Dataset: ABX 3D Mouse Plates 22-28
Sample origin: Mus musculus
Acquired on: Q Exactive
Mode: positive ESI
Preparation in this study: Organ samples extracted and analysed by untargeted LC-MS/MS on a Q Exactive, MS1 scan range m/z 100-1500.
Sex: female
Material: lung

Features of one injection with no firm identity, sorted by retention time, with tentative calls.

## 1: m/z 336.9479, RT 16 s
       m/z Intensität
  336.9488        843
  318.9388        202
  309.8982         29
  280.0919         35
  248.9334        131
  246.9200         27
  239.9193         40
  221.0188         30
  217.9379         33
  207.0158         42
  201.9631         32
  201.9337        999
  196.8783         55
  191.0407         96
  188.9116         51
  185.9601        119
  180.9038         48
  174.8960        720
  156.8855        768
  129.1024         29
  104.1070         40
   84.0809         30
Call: Likely inorganic or metal-containing ion.

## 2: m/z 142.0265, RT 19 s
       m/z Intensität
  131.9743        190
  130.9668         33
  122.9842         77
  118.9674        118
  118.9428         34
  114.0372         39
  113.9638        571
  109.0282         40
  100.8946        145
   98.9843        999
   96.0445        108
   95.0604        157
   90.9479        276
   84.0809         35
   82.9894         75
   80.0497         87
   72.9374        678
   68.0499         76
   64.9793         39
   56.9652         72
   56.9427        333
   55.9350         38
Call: No formula scored well. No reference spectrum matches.

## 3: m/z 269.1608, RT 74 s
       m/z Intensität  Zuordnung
  269.1611        183 C12H21N4O3+ precursor
  251.1506        101 C12H19N4O2+
  138.0663         54 C6H8N3O+
  110.0713        999  C5H8N3+
   99.1074         39
Call: Tentatively Histidinyl-Isoleucine, CCC(C)C(NC(=O)C(N)Cc1c[nH]cn1)C(=O)O or a related isomer (C12H20N4O3, [M+H]+). Class: Carboxylic acids and derivatives.
Chance of each structure for C12H20N4O3 [M+H]+: 24% Histidinyl-Leucine, CC(C)CC(NC(=O)C(N)Cc1c[nH]cn1)C(=O)O | 8% Histidinyl-Isoleucine, CCC(C)C(NC(=O)C(N)Cc1c[nH]cn1)C(=O)O | 68% something else

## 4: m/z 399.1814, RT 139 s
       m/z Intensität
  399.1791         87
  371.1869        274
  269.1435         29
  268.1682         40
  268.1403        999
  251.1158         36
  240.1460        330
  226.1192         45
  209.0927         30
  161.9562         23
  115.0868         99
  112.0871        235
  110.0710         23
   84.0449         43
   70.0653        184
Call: Losses from the precursor: CO to 371.1869. By mass alone: 115.0868 C5H11N2O+, 112.0871 C5H10N3+, 70.0653 C4H8N+. Candidate ion formulas, none certain: C16H27N6O4S+ 0.10. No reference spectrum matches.

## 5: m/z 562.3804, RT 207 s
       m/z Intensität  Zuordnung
  208.7858         74
  207.1132        161
  177.1111         92
  162.0909         60 C10H12NO+
  133.0858        577 C6H13O3+
  129.1025        142
  120.0808        287
   89.0598        999  C4H9O2+
   87.0441        112  C4H7O2+
   86.0965        432
   84.0807        149
   78.0423         57
   72.0813         91
   70.0654        516
   69.0827         56
   59.0496        145   C3H7O+
Call: Ion formula C25H56NO12+; adduct and structure open. A better scan would help confirm this.

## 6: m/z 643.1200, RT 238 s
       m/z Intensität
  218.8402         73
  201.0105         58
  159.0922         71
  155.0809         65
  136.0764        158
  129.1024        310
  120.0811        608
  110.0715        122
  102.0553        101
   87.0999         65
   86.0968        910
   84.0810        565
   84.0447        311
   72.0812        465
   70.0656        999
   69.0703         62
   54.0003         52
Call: By mass alone: 159.0922 C10H11N2+, 136.0764 C8H10NO+, 129.1024 C6H13N2O+, 120.0811 C8H10N+, 110.0715 C5H8N3+, 102.0553 C4H8NO2+, 86.0968 C5H12N+, 84.0810 C5H10N+, 84.0447 C4H6NO+, 72.0812 C4H10N+, 70.0656 C4H8N+, 69.0703 C5H9+. No formula scored well. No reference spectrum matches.

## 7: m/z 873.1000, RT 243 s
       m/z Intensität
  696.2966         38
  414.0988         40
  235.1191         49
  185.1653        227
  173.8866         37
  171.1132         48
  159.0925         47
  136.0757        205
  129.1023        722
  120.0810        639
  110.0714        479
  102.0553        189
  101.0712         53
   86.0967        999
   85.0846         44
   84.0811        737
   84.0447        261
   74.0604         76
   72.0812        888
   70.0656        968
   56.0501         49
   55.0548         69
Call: By mass alone: 136.0757 C8H10NO+, 129.1023 C6H13N2O+, 120.0810 C8H10N+, 110.0714 C5H8N3+, 102.0553 C4H8NO2+, 101.0712 C4H9N2O+, 86.0967 C5H12N+, 84.0811 C5H10N+, 84.0447 C4H6NO+, 74.0604 C3H8NO+, 72.0812 C4H10N+, 70.0656 C4H8N+, 55.0548 C4H7+. No formula scored well. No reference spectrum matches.

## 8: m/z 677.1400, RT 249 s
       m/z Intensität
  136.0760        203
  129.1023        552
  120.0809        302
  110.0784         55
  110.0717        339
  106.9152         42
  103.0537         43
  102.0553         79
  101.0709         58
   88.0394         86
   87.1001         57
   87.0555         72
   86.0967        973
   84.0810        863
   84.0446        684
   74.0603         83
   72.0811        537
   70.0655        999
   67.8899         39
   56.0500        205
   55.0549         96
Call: By mass alone: 136.0760 C8H10NO+, 129.1023 C6H13N2O+, 120.0809 C8H10N+, 110.0717 C5H8N3+, 102.0553 C4H8NO2+, 101.0709 C4H9N2O+, 88.0394 C3H6NO2+, 87.0555 C3H7N2O+, 86.0967 C5H12N+, 84.0810 C5H10N+, 84.0446 C4H6NO+, 74.0603 C3H8NO+, 72.0811 C4H10N+, 70.0655 C4H8N+, 56.0500 C3H6N+, 55.0549 C4H7+. No formula scored well. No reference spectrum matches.

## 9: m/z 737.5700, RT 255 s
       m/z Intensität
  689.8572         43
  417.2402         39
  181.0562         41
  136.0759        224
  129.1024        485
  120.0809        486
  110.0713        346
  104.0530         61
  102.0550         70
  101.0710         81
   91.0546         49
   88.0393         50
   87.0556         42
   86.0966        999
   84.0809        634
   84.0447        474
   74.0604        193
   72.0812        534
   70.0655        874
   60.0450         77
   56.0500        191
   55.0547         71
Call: By mass alone: 136.0759 C8H10NO+, 129.1024 C6H13N2O+, 120.0809 C8H10N+, 110.0713 C5H8N3+, 102.0550 C4H8NO2+, 101.0710 C4H9N2O+, 88.0393 C3H6NO2+, 86.0966 C5H12N+, 84.0809 C5H10N+, 84.0447 C4H6NO+, 74.0604 C3H8NO+, 72.0812 C4H10N+, 70.0655 C4H8N+, 60.0450 C2H6NO+, 56.0500 C3H6N+, 55.0547 C4H7+. No formula scored well. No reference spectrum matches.

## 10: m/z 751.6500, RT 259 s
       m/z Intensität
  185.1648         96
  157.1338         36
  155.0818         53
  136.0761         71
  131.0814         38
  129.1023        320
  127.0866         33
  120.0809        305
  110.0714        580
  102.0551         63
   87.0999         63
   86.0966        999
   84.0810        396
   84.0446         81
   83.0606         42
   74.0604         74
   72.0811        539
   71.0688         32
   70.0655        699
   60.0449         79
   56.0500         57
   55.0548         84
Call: By mass alone: 155.0818 C7H11N2O2+, 136.0761 C8H10NO+, 129.1023 C6H13N2O+, 120.0809 C8H10N+, 110.0714 C5H8N3+, 102.0551 C4H8NO2+, 86.0966 C5H12N+, 84.0810 C5H10N+, 84.0446 C4H6NO+, 74.0604 C3H8NO+, 72.0811 C4H10N+, 70.0655 C4H8N+, 60.0449 C2H6NO+, 56.0500 C3H6N+, 55.0548 C4H7+. No formula scored well. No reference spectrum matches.

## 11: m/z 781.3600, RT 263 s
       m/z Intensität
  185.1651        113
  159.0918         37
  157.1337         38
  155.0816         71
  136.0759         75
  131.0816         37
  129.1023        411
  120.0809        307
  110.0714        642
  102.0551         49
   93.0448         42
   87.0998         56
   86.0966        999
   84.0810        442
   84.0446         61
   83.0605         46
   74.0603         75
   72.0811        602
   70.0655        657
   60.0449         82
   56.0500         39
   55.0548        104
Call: By mass alone: 155.0816 C7H11N2O2+, 136.0759 C8H10NO+, 129.1023 C6H13N2O+, 120.0809 C8H10N+, 110.0714 C5H8N3+, 86.0966 C5H12N+, 84.0810 C5H10N+, 84.0446 C4H6NO+, 74.0603 C3H8NO+, 72.0811 C4H10N+, 70.0655 C4H8N+, 60.0449 C2H6NO+, 55.0548 C4H7+. No formula scored well. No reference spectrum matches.

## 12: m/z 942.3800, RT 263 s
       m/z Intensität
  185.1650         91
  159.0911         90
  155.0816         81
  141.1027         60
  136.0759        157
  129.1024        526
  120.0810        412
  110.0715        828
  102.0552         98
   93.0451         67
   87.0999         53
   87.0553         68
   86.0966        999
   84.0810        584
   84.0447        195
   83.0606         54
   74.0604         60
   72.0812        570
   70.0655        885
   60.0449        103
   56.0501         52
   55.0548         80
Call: By mass alone: 155.0816 C7H11N2O2+, 141.1027 C7H13N2O+, 136.0759 C8H10NO+, 129.1024 C6H13N2O+, 120.0810 C8H10N+, 110.0715 C5H8N3+, 102.0552 C4H8NO2+, 93.0451 C5H5N2+, 87.0553 C3H7N2O+, 86.0966 C5H12N+, 84.0810 C5H10N+, 84.0447 C4H6NO+, 83.0606 C4H7N2+, 74.0604 C3H8NO+, 72.0812 C4H10N+, 70.0655 C4H8N+, 60.0449 C2H6NO+, 56.0501 C3H6N+, 55.0548 C4H7+. No formula scored well. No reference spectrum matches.

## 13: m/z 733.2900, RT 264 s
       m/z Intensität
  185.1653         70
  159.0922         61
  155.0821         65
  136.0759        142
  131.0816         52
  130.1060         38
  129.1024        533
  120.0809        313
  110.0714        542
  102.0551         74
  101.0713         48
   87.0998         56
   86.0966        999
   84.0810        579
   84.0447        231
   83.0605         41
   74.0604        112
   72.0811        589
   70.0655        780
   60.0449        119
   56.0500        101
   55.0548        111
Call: By mass alone: 159.0922 C10H11N2+, 155.0821 C7H11N2O2+, 136.0759 C8H10NO+, 131.0816 C5H11N2O2+, 129.1024 C6H13N2O+, 120.0809 C8H10N+, 110.0714 C5H8N3+, 102.0551 C4H8NO2+, 86.0966 C5H12N+, 84.0810 C5H10N+, 84.0447 C4H6NO+, 74.0604 C3H8NO+, 72.0811 C4H10N+, 70.0655 C4H8N+, 60.0449 C2H6NO+, 56.0500 C3H6N+, 55.0548 C4H7+. Candidate ion formulas, none certain: C38H45N4O9S+ 0.09. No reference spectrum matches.

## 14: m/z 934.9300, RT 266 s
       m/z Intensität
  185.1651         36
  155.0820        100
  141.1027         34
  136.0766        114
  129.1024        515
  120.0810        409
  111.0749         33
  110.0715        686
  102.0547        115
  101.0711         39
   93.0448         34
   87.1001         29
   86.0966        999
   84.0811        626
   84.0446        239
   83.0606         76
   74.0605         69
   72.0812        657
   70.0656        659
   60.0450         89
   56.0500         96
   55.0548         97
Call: By mass alone: 155.0820 C7H11N2O2+, 129.1024 C6H13N2O+, 120.0810 C8H10N+, 110.0715 C5H8N3+, 102.0547 C4H8NO2+, 86.0966 C5H12N+, 84.0811 C5H10N+, 84.0446 C4H6NO+, 83.0606 C4H7N2+, 74.0605 C3H8NO+, 72.0812 C4H10N+, 70.0656 C4H8N+, 60.0450 C2H6NO+, 56.0500 C3H6N+, 55.0548 C4H7+. No formula scored well. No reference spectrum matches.

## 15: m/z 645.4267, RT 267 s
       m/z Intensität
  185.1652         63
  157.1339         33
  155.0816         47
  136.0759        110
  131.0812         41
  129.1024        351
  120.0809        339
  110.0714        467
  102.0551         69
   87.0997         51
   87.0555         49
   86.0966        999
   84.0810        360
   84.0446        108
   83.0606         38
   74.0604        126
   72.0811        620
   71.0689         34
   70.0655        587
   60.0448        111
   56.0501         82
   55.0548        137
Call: By mass alone: 136.0759 C8H10NO+, 129.1024 C6H13N2O+, 120.0809 C8H10N+, 110.0714 C5H8N3+, 102.0551 C4H8NO2+, 86.0966 C5H12N+, 84.0810 C5H10N+, 84.0446 C4H6NO+, 74.0604 C3H8NO+, 72.0811 C4H10N+, 70.0655 C4H8N+, 60.0448 C2H6NO+, 56.0501 C3H6N+, 55.0548 C4H7+. Candidate ion formulas, none certain: C40H57N2O5+ 0.27. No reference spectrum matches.

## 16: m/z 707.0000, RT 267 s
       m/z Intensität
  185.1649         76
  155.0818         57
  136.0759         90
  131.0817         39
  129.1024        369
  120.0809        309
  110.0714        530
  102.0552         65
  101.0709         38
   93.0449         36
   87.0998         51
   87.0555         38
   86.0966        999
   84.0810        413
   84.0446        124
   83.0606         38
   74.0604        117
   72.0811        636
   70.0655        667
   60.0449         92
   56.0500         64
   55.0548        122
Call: By mass alone: 155.0818 C7H11N2O2+, 136.0759 C8H10NO+, 129.1024 C6H13N2O+, 120.0809 C8H10N+, 110.0714 C5H8N3+, 102.0552 C4H8NO2+, 86.0966 C5H12N+, 84.0810 C5H10N+, 84.0446 C4H6NO+, 74.0604 C3H8NO+, 72.0811 C4H10N+, 70.0655 C4H8N+, 60.0449 C2H6NO+, 56.0500 C3H6N+, 55.0548 C4H7+. No formula scored well. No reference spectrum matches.

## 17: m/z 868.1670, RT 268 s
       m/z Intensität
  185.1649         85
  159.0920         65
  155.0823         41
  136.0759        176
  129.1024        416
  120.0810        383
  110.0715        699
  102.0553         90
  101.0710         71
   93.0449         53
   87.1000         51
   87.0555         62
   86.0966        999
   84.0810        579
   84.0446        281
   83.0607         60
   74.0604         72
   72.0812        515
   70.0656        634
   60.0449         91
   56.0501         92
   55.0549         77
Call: By mass alone: 159.0920 C10H11N2+, 136.0759 C8H10NO+, 129.1024 C6H13N2O+, 120.0810 C8H10N+, 110.0715 C5H8N3+, 102.0553 C4H8NO2+, 101.0710 C4H9N2O+, 93.0449 C5H5N2+, 87.0555 C3H7N2O+, 86.0966 C5H12N+, 84.0810 C5H10N+, 84.0446 C4H6NO+, 83.0607 C4H7N2+, 74.0604 C3H8NO+, 72.0812 C4H10N+, 70.0656 C4H8N+, 60.0449 C2H6NO+, 56.0501 C3H6N+, 55.0549 C4H7+. No formula scored well. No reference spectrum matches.

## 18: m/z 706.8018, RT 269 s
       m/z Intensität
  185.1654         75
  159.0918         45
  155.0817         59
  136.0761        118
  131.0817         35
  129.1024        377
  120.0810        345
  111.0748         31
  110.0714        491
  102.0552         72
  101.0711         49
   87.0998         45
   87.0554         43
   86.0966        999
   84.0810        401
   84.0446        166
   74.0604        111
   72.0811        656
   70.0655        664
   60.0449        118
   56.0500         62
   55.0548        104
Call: By mass alone: 155.0817 C7H11N2O2+, 136.0761 C8H10NO+, 129.1024 C6H13N2O+, 120.0810 C8H10N+, 110.0714 C5H8N3+, 102.0552 C4H8NO2+, 86.0966 C5H12N+, 84.0810 C5H10N+, 84.0446 C4H6NO+, 74.0604 C3H8NO+, 72.0811 C4H10N+, 70.0655 C4H8N+, 60.0449 C2H6NO+, 56.0500 C3H6N+, 55.0548 C4H7+. No formula scored well. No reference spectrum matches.

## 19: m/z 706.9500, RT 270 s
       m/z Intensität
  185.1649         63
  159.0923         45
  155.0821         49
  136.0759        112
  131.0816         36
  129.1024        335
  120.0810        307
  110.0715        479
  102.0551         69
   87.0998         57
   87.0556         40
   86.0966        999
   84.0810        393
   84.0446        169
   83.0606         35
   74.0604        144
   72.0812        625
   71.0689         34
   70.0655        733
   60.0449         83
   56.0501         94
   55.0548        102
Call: By mass alone: 136.0759 C8H10NO+, 129.1024 C6H13N2O+, 120.0810 C8H10N+, 110.0715 C5H8N3+, 102.0551 C4H8NO2+, 86.0966 C5H12N+, 84.0810 C5H10N+, 84.0446 C4H6NO+, 74.0604 C3H8NO+, 72.0812 C4H10N+, 70.0655 C4H8N+, 60.0449 C2H6NO+, 56.0501 C3H6N+, 55.0548 C4H7+. No formula scored well. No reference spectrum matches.

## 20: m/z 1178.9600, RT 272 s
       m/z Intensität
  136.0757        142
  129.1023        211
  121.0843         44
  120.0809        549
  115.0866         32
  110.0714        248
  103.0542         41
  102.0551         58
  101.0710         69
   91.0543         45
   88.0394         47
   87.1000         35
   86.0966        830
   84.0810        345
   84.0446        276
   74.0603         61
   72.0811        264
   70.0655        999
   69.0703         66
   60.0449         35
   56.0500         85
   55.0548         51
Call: By mass alone: 136.0757 C8H10NO+, 129.1023 C6H13N2O+, 120.0809 C8H10N+, 110.0714 C5H8N3+, 102.0551 C4H8NO2+, 101.0710 C4H9N2O+, 86.0966 C5H12N+, 84.0810 C5H10N+, 84.0446 C4H6NO+, 74.0603 C3H8NO+, 72.0811 C4H10N+, 70.0655 C4H8N+, 69.0703 C5H9+, 56.0500 C3H6N+, 55.0548 C4H7+. No formula scored well. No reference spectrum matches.

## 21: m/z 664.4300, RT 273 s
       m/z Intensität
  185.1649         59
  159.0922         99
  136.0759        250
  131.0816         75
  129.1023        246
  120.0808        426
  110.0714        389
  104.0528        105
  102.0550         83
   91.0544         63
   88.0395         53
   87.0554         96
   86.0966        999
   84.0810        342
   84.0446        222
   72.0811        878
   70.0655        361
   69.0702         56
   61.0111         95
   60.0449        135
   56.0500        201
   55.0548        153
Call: By mass alone: 159.0922 C10H11N2+, 136.0759 C8H10NO+, 131.0816 C5H11N2O2+, 129.1023 C6H13N2O+, 120.0808 C8H10N+, 110.0714 C5H8N3+, 102.0550 C4H8NO2+, 91.0544 C7H7+, 88.0395 C3H6NO2+, 87.0554 C3H7N2O+, 86.0966 C5H12N+, 84.0810 C5H10N+, 84.0446 C4H6NO+, 72.0811 C4H10N+, 70.0655 C4H8N+, 69.0702 C5H9+, 60.0449 C2H6NO+, 56.0500 C3H6N+, 55.0548 C4H7+. No formula scored well. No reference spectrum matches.

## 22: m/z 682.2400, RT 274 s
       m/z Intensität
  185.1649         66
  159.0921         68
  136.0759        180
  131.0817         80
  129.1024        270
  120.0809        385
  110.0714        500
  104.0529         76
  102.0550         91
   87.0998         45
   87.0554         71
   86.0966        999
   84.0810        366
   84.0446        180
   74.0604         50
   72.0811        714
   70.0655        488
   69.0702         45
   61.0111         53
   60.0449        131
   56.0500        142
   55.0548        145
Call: By mass alone: 159.0921 C10H11N2+, 136.0759 C8H10NO+, 131.0817 C5H11N2O2+, 129.1024 C6H13N2O+, 120.0809 C8H10N+, 110.0714 C5H8N3+, 102.0550 C4H8NO2+, 87.0554 C3H7N2O+, 86.0966 C5H12N+, 84.0810 C5H10N+, 84.0446 C4H6NO+, 74.0604 C3H8NO+, 72.0811 C4H10N+, 70.0655 C4H8N+, 60.0449 C2H6NO+, 56.0500 C3H6N+, 55.0548 C4H7+. Candidate ion formulas, none certain: C37H36N3O10+ 0.22. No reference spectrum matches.
